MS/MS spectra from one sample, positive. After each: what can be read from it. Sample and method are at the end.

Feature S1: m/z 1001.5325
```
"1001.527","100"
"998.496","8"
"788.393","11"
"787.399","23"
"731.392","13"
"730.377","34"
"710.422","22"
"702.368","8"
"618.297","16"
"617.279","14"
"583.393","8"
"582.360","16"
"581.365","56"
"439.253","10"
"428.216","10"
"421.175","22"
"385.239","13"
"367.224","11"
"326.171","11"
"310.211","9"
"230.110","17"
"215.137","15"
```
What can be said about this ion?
[M+H]+ of C47H72N10O14; a weak lead is CC(C)CC(NC(=O)C(NC(=O)C1CCCN1C(=O)C(CCC(=O)O)NC(=O)C(CCC(N)=O)NC(=O)C(N)Cc1ccc(O)cc1)C(C)C)C(=O)NCC(=O)N1CCCC1C(=O)NC(C(=O)O)C(C)C or something close to it. This scan alone may not settle the call. Estimated probability 0.50. Eluted at 3.6 min.
Chance of each structure for C47H72N10O14 [M+H]+: CC(C)CC(NC(=O)C(NC(=O)C1CCCN1C(=O)C(CCC(=O)O)NC(=O)C(CCC(N)=O)NC(=O)C(N)Cc1ccc(O)cc1)C(C)C)C(=O)NCC(=O)N1CCCC1C(=O)NC(C(=O)O)C(C)C: 0.31; none of these: 0.69

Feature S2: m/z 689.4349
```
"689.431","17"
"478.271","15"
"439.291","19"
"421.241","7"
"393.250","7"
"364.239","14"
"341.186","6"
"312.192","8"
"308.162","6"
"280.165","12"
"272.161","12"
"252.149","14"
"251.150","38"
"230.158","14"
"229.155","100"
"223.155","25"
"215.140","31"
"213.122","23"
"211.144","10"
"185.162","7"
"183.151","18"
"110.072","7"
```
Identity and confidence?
[M+H]+ of C34H56N8O7; a weak lead is CC(C)CC(N)C(=O)NC(Cc1cnc[nH]1)C(=O)NC(CC(C)C)C(=O)N1CCCC1C(=O)NC(CC(C)C)C(=O)N1CCCC1C(=O)O or something close to it. Estimated probability 0.51. Eluted at 3.7 min.
Peaks: 689.431 C34H57N8O7+ precursor; 364.239 C23H30N3O+; 280.165 C14H22N3O3+; 252.149 C16H18N3+; 229.155 C11H21N2O3+; 215.140 C10H19N2O3+; 110.072 C5H8N3+

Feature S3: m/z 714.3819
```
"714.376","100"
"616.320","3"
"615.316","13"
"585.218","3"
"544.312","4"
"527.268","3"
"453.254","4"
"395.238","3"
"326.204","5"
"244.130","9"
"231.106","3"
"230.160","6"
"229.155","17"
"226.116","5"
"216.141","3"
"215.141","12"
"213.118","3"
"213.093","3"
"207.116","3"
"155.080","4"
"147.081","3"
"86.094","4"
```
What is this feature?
No confident match or formula. Eluted at 3.7 min.

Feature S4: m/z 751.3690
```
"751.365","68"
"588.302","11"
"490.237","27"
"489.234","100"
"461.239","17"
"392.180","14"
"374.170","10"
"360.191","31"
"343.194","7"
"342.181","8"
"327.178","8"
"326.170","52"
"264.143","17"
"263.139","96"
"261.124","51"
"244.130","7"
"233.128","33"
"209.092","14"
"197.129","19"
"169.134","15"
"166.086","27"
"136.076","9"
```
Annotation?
[M+H]+ of C38H50N6O10; probably CC(C)C(NC(=O)C1CCCN1C(=O)C(N)Cc1ccc(O)cc1)C(=O)NC(CCC(=O)O)C(=O)N1CCCC1C(=O)NC(Cc1ccccc1)C(=O)O or a near isomer. Class: Carboxylic acids and derivatives. Estimated probability 0.77. Eluted at 3.6 min.
Peaks: 751.365 C38H51N6O10+ precursor; 263.139 C14H19N2O3+; 261.124 C14H17N2O3+; 244.130 C10H18N3O4+; 233.128 C13H17N2O2+; 209.092 C10H13N2O3+; 197.129 C10H17N2O2+; 169.134 C9H17N2O+; 166.086 C9H12NO2+; 136.076 C8H10NO+
Chance of each structure for C38H50N6O10 [M+H]+: CC(C)C(NC(=O)C1CCCN1C(=O)C(N)Cc1ccc(O)cc1)C(=O)NC(CCC(=O)O)C(=O)N1CCCC1C(=O)NC(Cc1ccccc1)C(=O)O: 0.77; none of these: 0.23

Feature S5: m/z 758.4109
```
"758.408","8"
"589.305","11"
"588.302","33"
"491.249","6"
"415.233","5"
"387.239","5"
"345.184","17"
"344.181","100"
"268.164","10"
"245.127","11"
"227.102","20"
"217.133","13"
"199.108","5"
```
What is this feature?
C37H56N7O10+; most likely C37H55N7O10 as [M+H]+. No structure assigned. Class: Carboxylic acids and derivatives. Estimated probability 0.88. Eluted at 3.7 min.
Peaks: 758.408 C37H56N7O10+ precursor; 245.127 C14H17N2O2+; 217.133 C13H17N2O+; 199.108 C9H15N2O3+
Chance of each structure for C37H55N7O10 [M+H]+: CC(NC(=O)C(N)C(C)C)C(=O)N1CCCC1C(=O)NC(Cc1ccccc1)C(=O)N1CCCC1C(=O)NC(CCC(=O)O)C(=O)NC(C(=O)O)C(C)C (in silico): 0.22; none of these: 0.78

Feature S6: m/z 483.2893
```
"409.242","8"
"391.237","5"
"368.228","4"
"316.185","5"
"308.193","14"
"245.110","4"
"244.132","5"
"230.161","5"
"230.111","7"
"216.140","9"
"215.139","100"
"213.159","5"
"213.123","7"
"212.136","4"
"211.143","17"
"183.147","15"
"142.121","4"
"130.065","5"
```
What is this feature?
Candidate ion formulas, none certain: C25H43N2O5S+ (score 0.09, explains 100%). Eluted at 3.6 min.

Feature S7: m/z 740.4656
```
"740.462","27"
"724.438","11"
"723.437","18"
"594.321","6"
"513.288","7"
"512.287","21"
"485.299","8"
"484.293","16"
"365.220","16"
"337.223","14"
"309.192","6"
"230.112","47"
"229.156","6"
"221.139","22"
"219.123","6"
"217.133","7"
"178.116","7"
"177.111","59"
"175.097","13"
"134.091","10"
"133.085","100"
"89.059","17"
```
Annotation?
[M+NH4]+ of C32H66O17; best candidate, uncertain: HO-PEG16-OH, OCCOCCOCCOCCOCCOCCOCCOCCOCCOCCOCCOCCOCCOCCOCCOCCO. Estimated probability 0.64. Eluted at 3.5 min.
Peaks: 740.462 C32H70NO17+ precursor; 724.438 C31H66NO17+ (CH4 lost); 723.437 C32H67O17+ (NH3 lost); 337.223 C16H33O7+; 309.192 C14H29O7+; 229.156 C16H21O+; 221.139 C10H21O5+; 219.123 C10H19O5+; 177.111 C8H17O4+; 175.097 C8H15O4+; 133.085 C6H13O3+; 89.059 C4H9O2+
Chance of each structure for C32H66O17 [M+NH4]+: HO-PEG16-OH, OCCOCCOCCOCCOCCOCCOCCOCCOCCOCCOCCOCCOCCOCCOCCOCCO: 0.64; none of these: 0.36

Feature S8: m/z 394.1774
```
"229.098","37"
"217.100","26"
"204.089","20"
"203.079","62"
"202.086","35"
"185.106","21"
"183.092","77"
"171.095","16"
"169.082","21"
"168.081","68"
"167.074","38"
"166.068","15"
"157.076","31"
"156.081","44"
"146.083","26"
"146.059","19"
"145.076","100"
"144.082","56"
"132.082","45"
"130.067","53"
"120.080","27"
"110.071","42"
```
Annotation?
Candidate ion formulas, none certain: C22H24N3O4+ (score 0.33, explains 96%). Eluted at 3.7 min.

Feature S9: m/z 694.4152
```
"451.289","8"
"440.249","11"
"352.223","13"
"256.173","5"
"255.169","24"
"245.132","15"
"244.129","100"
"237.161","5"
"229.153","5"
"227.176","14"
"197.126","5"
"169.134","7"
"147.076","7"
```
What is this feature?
C33H56N7O9+; most likely C33H55N7O9 as [M+H]+. No structure assigned. Estimated probability 0.75. Eluted at 3.5 min.
Peaks: 229.153 C11H21N2O3+; 227.176 C12H23N2O2+; 197.126 C5H17N4O4+; 169.134 C9H17N2O+; 147.076 C5H11N2O3+

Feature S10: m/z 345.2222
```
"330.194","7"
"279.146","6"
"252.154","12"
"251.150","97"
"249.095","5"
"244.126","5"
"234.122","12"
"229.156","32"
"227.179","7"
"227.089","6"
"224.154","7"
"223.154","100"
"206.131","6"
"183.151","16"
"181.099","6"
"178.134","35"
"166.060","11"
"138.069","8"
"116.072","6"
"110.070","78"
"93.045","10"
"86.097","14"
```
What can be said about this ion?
Likely magnesium adduct ion: MgC13H34N2O5Na+. Estimated probability 0.51. Eluted at 3.7 min.

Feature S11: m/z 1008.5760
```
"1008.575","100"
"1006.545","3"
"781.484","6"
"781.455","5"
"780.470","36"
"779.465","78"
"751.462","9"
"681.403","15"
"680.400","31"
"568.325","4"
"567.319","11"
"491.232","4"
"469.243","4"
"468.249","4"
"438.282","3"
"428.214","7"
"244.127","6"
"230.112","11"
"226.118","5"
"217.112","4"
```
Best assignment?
[M+H]+ of C46H77N11O14; a weak lead is CCC(C)C(NC(=O)C(CCC(=O)O)NC(=O)C(CC(C)C)NC(=O)C(CCC(N)=O)NC(=O)C1CCCN1C(=O)C(N)C(C)C)C(=O)NC(C(=O)N1CCCC1C(=O)NC(CC(N)=O)C(=O)O)C(C)C or something close to it. Estimated probability 0.52. Eluted at 3.6 min.
Chance of each structure for C46H77N11O14 [M+H]+: CCC(C)C(NC(=O)C(CCC(=O)O)NC(=O)C(CC(C)C)NC(=O)C(CCC(N)=O)NC(=O)C1CCCN1C(=O)C(N)C(C)C)C(=O)NC(C(=O)N1CCCC1C(=O)NC(CC(N)=O)C(=O)O)C(C)C: 0.41; none of these: 0.59

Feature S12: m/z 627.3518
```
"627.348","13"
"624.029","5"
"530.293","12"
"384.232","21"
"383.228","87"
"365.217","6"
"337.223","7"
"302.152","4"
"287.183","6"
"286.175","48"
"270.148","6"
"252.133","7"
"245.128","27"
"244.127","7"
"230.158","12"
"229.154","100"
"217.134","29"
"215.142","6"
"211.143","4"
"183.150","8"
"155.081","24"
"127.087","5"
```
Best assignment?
[M+H]+ of C32H46N6O7; probably Isoleucine, L-prolyl-phenylalanyl-prolylglycyl-prolyl-, CCC(C)C(NC(=O)C1CCCN1C(=O)CNC(=O)C1CCCN1C(=O)C(Cc1ccccc1)NC(=O)C1CCCN1)C(=O)O or a near isomer. Class: Polypeptides. Estimated probability 0.70. Eluted at 3.6 min.
Peaks: 627.348 C32H47N6O7+ precursor; 530.293 C27H40N5O6+ (C5H7NO lost); 270.148 C17H20NO2+; 245.128 C14H17N2O2+; 229.154 C11H21N2O3+; 217.134 C13H17N2O+; 215.142 C15H19O+; 211.143 C11H19N2O2+; 183.150 C10H19N2O+; 155.081 C7H11N2O2+; 127.087 C6H11N2O+
Chance of each structure for C32H46N6O7 [M+H]+: Isoleucine, L-prolyl-phenylalanyl-prolylglycyl-prolyl-, CCC(C)C(NC(=O)C1CCCN1C(=O)CNC(=O)C1CCCN1C(=O)C(Cc1ccccc1)NC(=O)C1CCCN1)C(=O)O: 0.70; CC(C)CC(NC(=O)C1CCCN1C(=O)CNC(=O)C1CCCN1C(=O)C(Cc1ccccc1)NC(=O)C1CCCN1)C(=O)O (in silico): 0.03; none of these: 0.27

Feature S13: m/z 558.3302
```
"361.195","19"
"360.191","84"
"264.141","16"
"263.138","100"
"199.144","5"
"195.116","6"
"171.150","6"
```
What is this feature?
[M+H]+ of C29H43N5O6; probably CC(C)C(N)C(=O)NC(C(=O)N1CCCC1C(=O)N1CCCC1C(=O)NC(Cc1ccccc1)C(=O)O)C(C)C or a near isomer. Class: Polypeptides. Estimated probability 0.77. Eluted at 3.5 min.
Peaks: 199.144 C10H19N2O2+; 195.116 C15H15+; 171.150 C9H19N2O+
Chance of each structure for C29H43N5O6 [M+H]+: CC(C)C(N)C(=O)NC(C(=O)N1CCCC1C(=O)N1CCCC1C(=O)NC(Cc1ccccc1)C(=O)O)C(C)C: 0.77; none of these: 0.23

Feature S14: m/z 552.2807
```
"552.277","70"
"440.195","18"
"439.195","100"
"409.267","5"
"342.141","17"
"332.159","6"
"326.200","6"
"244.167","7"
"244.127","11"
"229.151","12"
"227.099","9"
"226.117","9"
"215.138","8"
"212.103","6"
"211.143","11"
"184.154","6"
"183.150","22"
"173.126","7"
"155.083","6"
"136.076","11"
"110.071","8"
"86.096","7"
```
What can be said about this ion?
C27H39N5NaO6+; most likely C27H39N5O6 as [M+Na]+. No structure assigned. This scan alone may not settle the call. Estimated probability 0.88. Eluted at 3.7 min.
Peaks: 552.277 C27H39N5NaO6+ precursor; 229.151 C9H22N2NaO3+; 183.150 C10H19N2O+; 136.076 C8H10NO+; 110.071 C5H8N3+; 86.096 C5H12N+
Chance of each structure for C27H39N5O6 [M+Na]+: CCC(C)C(NC(=O)C1CCCN1C(=O)C(Cc1ccccc1)NC(=O)C1CCCN1C(=O)CN)C(=O)O: 0.39; CC(C)CC(NC(=O)C1CCCN1C(=O)C(Cc1ccccc1)NC(=O)C1CCCN1C(=O)CN)C(=O)O: 0.09; none of these: 0.52

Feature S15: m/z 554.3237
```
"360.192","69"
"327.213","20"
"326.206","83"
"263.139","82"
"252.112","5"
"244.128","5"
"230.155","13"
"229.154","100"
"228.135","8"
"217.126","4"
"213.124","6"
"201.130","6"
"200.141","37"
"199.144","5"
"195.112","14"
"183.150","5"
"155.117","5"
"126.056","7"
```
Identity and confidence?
Tentative composition C26H44N5O8+. Estimated probability 0.54. Eluted at 3.5 min.
Peaks: 263.139 C14H19N2O3+; 229.154 C11H21N2O3+; 228.135 C10H18N3O3+; 213.124 C10H17N2O3+; 200.141 C9H18N3O2+; 199.144 C10H19N2O2+; 195.112 C10H15N2O2+; 183.150 C10H19N2O+; 155.117 C8H15N2O+; 126.056 C6H8NO2+

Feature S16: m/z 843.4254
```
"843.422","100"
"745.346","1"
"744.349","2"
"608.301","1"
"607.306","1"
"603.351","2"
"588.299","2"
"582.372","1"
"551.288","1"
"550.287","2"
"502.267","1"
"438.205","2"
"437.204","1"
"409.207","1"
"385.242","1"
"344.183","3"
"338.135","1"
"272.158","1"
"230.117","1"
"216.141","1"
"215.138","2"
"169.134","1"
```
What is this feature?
C38H60N8NaO12+; most likely C38H60N8O12 as [M+Na]+. No structure assigned. This ion alone may not settle the call. Estimated probability 0.87. Eluted at 3.7 min.
Peaks: 843.422 C38H60N8NaO12+ precursor; 169.134 C9H17N2O+

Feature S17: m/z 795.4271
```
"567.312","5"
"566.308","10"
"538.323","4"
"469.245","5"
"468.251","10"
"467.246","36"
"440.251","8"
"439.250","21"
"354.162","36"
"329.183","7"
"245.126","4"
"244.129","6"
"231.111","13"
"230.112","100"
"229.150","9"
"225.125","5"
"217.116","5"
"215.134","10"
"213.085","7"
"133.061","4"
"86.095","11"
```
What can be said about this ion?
C36H59N8O12+; most likely C36H58N8O12 as [M+H]+. No structure assigned. Estimated probability 0.75. Eluted at 3.7 min.
Peaks: 133.061 C4H9N2O3+; 86.095 C5H12N+
Chance of each structure for C36H58N8O12 [M+H]+: CCC(C)C(NC(=O)C(CCC(=O)O)NC(=O)C(CC(C)C)NC(=O)C1CCC(=O)N1)C(=O)NC(C(=O)N1CCCC1C(=O)NC(CC(N)=O)C(=O)O)C(C)C (in silico): 0.08; CCC(C)C(NC(=O)C1CCC(=O)N1)C(=O)NC(CCC(=O)O)C(=O)NC(C(=O)NC(C(=O)N1CCCC1C(=O)NC(CC(N)=O)C(=O)O)C(C)C)C(C)CC (in silico): 0.03; none of these: 0.89

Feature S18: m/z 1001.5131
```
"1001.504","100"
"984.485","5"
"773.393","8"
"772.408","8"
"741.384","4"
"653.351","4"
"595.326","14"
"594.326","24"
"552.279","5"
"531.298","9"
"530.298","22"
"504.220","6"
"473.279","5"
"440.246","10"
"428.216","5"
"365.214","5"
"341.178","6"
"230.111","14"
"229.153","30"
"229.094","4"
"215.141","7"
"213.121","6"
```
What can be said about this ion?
Tentative composition C50H69N10O12+. Estimated probability 0.59. Eluted at 3.7 min.
Peaks: 1001.504 C50H69N10O12+ precursor; 984.485 C50H66N9O12+ (NH3 lost)
Chance of each structure for C50H68N10O12 [M+H]+: CCC(C)C(NC(=O)C1CCCN1C(=O)CNC(=O)C1CCCN1C(=O)C(Cc1ccccc1)NC(=O)C1CCCN1C(=O)C(N)Cc1ccc(O)cc1)C(=O)N1CCCC1C(=O)NC(CC(N)=O)C(=O)O: 0.19; none of these: 0.81

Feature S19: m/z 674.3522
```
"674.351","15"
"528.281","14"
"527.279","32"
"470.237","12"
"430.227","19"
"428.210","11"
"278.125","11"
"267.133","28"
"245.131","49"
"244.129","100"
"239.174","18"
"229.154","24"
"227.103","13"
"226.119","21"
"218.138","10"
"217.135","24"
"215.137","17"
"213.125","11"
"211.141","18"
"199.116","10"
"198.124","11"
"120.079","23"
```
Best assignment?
[M+H]+ of C32H47N7O9; a weak lead is CC(C)C(NC(=O)C(CO)NC(=O)C(CCC(N)=O)NC(=O)C1CCCN1C(=O)C1CCCN1C(=O)C(N)Cc1ccccc1)C(=O)O or something close to it. Class: Polypeptides. This scan alone may not settle the call. Estimated probability 0.68. Eluted at 3.5 min.
Peaks: 674.351 C32H48N7O9+ precursor; 229.154 C11H21N2O3+; 226.119 C10H16N3O3+; 217.135 C13H17N2O+; 211.141 C6H19N4O4+; 198.124 C9H16N3O2+; 120.079 C8H10N+
Chance of each structure for C32H47N7O9 [M+H]+: CC(C)C(NC(=O)C(CO)NC(=O)C(CCC(N)=O)NC(=O)C1CCCN1C(=O)C1CCCN1C(=O)C(N)Cc1ccccc1)C(=O)O: 0.68; none of these: 0.32

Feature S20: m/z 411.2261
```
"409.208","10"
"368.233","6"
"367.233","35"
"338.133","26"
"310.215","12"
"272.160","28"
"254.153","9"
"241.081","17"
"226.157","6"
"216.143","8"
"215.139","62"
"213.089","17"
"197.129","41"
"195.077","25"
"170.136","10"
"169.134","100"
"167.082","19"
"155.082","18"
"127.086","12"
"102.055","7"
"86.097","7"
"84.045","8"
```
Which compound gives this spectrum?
Losses from the precursor: CO2 to 367.233. By mass alone: 102.055 C4H8NO2+, 86.097 C5H12N+, 84.045 C4H6NO+. Eluted at 3.7 min.

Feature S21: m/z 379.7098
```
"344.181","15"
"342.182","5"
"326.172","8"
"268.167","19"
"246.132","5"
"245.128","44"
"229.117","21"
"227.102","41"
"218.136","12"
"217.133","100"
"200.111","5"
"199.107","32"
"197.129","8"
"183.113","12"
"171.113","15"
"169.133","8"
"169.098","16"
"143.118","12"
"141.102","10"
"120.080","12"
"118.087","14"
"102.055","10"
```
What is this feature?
By mass alone: 118.087 C5H12NO2+, 102.055 C4H8NO2+. Eluted at 3.7 min.

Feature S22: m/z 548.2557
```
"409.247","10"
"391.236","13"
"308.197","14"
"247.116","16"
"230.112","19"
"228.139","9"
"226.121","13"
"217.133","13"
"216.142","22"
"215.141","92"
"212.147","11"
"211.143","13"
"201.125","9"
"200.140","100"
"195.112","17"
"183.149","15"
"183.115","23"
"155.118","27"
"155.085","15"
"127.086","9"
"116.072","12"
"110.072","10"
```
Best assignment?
By mass alone: 116.072 C5H10NO2+. Eluted at 3.6 min.

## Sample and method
Acquired on: maXis
Time: 12 h
Setting: bioreactor
Treatment: Cholic acid
Project: Bile Acid Bioreactor Samples
